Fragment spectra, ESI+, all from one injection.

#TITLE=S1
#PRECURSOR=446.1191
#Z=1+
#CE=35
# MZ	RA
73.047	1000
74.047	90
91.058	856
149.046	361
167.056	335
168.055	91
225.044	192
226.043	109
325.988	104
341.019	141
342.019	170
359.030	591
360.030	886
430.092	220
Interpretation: Likely siloxane background ion. Retention time: 26 s.

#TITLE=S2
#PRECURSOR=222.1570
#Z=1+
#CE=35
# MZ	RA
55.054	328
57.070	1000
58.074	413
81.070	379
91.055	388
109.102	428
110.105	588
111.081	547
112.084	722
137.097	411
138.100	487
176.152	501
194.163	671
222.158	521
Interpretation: The ion is C14H21O2+. What was isolated is the M+1 isotope of that ion. Retention time: 26 s.

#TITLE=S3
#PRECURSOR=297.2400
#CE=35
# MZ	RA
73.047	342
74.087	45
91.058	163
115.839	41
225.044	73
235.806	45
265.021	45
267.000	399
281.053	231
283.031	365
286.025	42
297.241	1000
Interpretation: The ion is C16H34NaO3+. Another ion of the same compound would help confirm this. Much of the strong signal is not assigned to this ion. The spectrum may be mixed. Retention time: 26 s.

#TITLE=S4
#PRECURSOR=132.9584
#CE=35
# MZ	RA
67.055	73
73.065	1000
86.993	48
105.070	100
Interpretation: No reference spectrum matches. No confident formula. The spectrum may be mixed. Retention time: 27 s.

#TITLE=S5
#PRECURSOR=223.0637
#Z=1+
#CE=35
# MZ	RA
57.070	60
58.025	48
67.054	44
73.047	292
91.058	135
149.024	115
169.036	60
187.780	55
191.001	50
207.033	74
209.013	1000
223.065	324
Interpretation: Likely metal adduct ion. Retention time: 28 s.

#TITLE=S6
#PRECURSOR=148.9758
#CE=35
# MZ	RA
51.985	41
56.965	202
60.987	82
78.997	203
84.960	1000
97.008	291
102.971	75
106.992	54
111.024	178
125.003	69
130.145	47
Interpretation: Likely inorganic or metal-containing ion. This scan alone may not settle the call. The spectrum may be mixed. Retention time: 29 s.

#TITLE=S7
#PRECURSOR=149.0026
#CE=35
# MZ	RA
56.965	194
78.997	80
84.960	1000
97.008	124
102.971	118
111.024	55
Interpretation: Reads as calcium adduct ion (CaC5H5N2O+). The spectrum may be mixed. Retention time: 30 s.

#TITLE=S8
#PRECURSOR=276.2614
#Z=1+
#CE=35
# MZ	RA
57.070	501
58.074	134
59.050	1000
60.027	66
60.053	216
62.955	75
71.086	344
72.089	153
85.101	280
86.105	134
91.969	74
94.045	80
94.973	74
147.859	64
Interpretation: Likely formula C16H34O3 ([M+H]+, ion C16H35O3+). What was isolated is the M+1 isotope of that ion. Retention time: 30 s.

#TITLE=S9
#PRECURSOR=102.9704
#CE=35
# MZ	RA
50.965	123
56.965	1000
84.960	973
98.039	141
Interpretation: Likely inorganic or metal-containing ion. Retention time: 30 s.

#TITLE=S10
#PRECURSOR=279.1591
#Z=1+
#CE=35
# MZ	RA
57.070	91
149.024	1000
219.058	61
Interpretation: Assigned ions: 149.024 C8H5O3+, 57.070 C4H9+. [M+H]+ of C16H22O4; probably Dibutyl phthalate, CCCCOC(=O)c1ccccc1C(=O)OCCCC or a near isomer. Likely class: Benzene and substituted derivatives. Retention time: 30 s.
Possible structures for C16H22O4 [M+H]+ (probability): Dibutyl phthalate, CCCCOC(=O)c1ccccc1C(=O)OCCCC 82% | Diisobutyl phthalate, CC(C)COC(=O)c1ccccc1C(=O)OCC(C)C 6% | other 12%

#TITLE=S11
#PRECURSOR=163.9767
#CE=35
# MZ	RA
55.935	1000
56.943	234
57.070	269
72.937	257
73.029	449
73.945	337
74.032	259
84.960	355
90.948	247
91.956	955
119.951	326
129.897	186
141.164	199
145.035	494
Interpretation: Likely inorganic or metal-containing ion. Retention time: 31 s.

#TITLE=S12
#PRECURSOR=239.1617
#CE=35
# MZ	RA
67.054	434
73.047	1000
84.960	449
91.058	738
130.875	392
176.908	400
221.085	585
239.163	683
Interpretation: Likely siloxane background ion. This scan alone may not settle the call. The spectrum may be mixed. Retention time: 31 s.

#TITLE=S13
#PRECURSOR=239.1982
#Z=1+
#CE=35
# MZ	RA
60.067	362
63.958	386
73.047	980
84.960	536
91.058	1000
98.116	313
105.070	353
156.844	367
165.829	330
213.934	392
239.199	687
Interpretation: Likely siloxane background ion. This scan alone may not settle the call. Retention time: 31 s.

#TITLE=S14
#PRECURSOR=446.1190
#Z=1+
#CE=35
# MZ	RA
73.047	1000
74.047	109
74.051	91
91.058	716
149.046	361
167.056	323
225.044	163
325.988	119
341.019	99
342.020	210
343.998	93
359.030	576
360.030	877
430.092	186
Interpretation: Likely siloxane background ion. Retention time: 32 s.

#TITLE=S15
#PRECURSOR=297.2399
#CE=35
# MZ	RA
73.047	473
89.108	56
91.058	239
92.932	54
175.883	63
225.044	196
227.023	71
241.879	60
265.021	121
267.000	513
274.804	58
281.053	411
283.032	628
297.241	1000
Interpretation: The ion is C16H34NaO3+. Another ion of the same compound would help confirm this. Much of the strong signal is not assigned to this ion. The spectrum may be mixed. Retention time: 32 s.

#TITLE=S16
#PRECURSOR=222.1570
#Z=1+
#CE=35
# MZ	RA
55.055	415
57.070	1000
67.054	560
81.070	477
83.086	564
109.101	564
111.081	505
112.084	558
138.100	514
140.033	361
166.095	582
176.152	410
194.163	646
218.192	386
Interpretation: The ion is C14H21O2+. What was isolated is the M+1 isotope of that ion. Retention time: 32 s.

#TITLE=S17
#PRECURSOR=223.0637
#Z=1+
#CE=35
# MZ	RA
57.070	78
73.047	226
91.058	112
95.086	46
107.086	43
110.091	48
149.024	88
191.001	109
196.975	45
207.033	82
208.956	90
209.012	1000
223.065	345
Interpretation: Likely metal adduct ion. Retention time: 34 s.

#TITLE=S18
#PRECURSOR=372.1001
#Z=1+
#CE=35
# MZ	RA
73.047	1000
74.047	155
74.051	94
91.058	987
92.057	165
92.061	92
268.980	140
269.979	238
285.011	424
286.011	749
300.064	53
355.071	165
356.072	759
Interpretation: Likely metal adduct ion. This scan alone may not settle the call. Retention time: 34 s.

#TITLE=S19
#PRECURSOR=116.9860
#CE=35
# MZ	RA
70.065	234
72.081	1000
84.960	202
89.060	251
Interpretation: Likely inorganic or metal-containing ion. This scan alone may not settle the call. Retention time: 35 s.

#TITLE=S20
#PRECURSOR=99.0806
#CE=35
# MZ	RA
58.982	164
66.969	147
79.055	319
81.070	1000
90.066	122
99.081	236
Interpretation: Likely formula C6H10O ([M+H]+, ion C6H11O+). Retention time: 36 s.
Possible structures for C6H10O [M+H]+ (probability): Cyclohexanone, O=C1CCCCC1 33% | 1-methylcyclopent-3-en-1-ol, CC1(O)CC=CC1 4% | 1-methyl-2-methylidenecyclobutan-1-ol, C=C1CCC1(C)O 3% | other 60%

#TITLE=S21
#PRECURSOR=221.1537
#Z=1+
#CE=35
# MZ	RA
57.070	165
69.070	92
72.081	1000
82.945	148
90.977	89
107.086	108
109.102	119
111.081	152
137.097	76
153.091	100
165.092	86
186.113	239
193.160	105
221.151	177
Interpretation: The ion is C14H21O2+. This scan alone may not settle the call. Retention time: 37 s.

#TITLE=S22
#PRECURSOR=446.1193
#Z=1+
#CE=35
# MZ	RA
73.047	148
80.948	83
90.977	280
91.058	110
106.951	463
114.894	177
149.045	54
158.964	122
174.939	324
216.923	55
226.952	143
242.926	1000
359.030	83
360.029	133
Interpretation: Likely siloxane background ion. This scan alone may not settle the call. Retention time: 38 s.

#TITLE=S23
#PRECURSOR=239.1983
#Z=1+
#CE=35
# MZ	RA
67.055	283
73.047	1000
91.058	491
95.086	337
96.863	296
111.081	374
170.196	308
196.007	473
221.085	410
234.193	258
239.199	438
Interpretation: Likely siloxane background ion. This scan alone may not settle the call. Retention time: 42 s.

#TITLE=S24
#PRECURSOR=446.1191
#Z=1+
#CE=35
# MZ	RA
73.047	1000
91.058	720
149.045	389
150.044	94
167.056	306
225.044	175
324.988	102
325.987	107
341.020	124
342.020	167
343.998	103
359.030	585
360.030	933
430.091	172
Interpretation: Likely siloxane background ion. Retention time: 45 s.

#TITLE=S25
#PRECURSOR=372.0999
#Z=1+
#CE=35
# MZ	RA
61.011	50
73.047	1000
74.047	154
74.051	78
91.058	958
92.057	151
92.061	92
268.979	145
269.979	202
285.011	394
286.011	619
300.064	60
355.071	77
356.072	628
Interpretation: Likely metal adduct ion. This scan alone may not settle the call. Retention time: 45 s.

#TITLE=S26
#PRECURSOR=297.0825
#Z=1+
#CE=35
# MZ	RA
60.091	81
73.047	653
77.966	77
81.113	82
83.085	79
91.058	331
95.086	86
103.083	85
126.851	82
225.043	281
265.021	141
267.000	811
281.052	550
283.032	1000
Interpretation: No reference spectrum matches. No confident formula. Fragments with one fitting formula: 95.086 C7H11+, 83.085 C6H11+. Retention time: 47 s.

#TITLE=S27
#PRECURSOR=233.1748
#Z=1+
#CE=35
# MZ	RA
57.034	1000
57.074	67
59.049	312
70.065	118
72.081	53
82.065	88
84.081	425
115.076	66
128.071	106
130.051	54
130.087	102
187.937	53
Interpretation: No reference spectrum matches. No confident formula. Fragments with one fitting formula: 84.081 C5H10N+, 82.065 C5H8N+, 70.065 C4H8N+, 59.049 C3H7O+, 57.034 C3H5O+. Possible markers: 84.081 (lysine or pipecolate immonium). Retention time: 48 s.

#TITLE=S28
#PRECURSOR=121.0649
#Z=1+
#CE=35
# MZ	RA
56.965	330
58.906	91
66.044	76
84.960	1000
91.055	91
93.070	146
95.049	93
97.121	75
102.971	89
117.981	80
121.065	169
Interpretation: Tentative composition C8H9O+. The call may need more than this one scan. Much of the strong signal is not assigned to this ion. Retention time: 48 s.

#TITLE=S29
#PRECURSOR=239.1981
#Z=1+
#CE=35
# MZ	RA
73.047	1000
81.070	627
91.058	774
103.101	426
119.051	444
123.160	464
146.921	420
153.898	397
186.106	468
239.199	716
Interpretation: Likely siloxane background ion. This scan alone may not settle the call. Retention time: 48 s.

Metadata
Species: Vibrio cholerae
Mass spectrometer: Thermo Fusion Orbitrap
Study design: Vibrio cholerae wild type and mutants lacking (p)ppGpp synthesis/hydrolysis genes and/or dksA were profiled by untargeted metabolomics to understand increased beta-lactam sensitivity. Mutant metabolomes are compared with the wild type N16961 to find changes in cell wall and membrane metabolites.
Method: rp pos
Strain: N16961 background
Material: bacterial cells
Data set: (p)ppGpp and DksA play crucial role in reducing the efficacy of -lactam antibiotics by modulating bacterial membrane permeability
